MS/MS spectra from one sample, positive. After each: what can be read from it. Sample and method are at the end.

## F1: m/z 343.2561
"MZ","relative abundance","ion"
"155.107","100","C9H15O2+ (C9H20N2O2 lost)"
"172.133","94","C9H18NO2+ (C9H17NO2 lost)"
"109.102","43","C8H13+"
"67.056","21","C5H7+"
"165.019","16",""
"325.153","10",""
"127.003","9","C5H3O4+"
"95.085","8","C7H11+"
"91.053","8","C7H7+"
"83.087","6",""
"121.060","6","C3H9N2O3+"
"81.072","5",""
"95.049","4","C6H7O+"
"183.073","3",""
"101.020","3",""
"85.065","3",""
"279.005","2",""
"225.062","2",""
"55.057","2",""
Call: Tentative composition C18H35N2O4+. Estimated probability 0.52. tR 172 s.

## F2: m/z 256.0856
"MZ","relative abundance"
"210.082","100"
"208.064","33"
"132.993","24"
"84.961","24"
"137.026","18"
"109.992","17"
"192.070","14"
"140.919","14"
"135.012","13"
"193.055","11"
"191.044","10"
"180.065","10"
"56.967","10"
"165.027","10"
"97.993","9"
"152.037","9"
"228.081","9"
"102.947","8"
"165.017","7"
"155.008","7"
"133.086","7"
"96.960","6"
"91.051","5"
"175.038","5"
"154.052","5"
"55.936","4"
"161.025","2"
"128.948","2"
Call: Precursor loses CH2O2 to 210.082, CH2O2 + H2O to 192.070. Formula: undetermined. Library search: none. tR 168 s.

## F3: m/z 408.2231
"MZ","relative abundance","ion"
"109.064","100","C7H9O+"
"123.115","96","C9H15+"
"211.132","66","C12H19O3+ (C6H15NO6 lost)"
"151.114","45",""
"133.102","23","C10H13+"
"81.070","20","C6H9+"
"109.109","11",""
"95.086","8","C7H11+"
"169.121","7",""
"391.102","6",""
"80.050","5",""
"107.050","5","C7H7O+"
"151.073","5",""
"408.220","4","C18H34NO9+ (precursor)"
"390.134","4",""
"145.045","4",""
"57.071","3",""
"85.030","3",""
"105.070","3",""
"127.008","2",""
"93.067","2",""
Call: C18H34NO9+; most likely C18H30O9 as [M+NH4]+. No structure assigned. Estimated probability 0.80. tR 171 s.

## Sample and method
MS platform: TripleTOF 5600
Study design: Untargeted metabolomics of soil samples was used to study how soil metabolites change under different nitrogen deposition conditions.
Method: positive mode, TripleTOF 5600
Run type: pooled QC
Data set: Nitrogen deposition soil samples
Keywords: untargeted soil metabolomics
MassIVE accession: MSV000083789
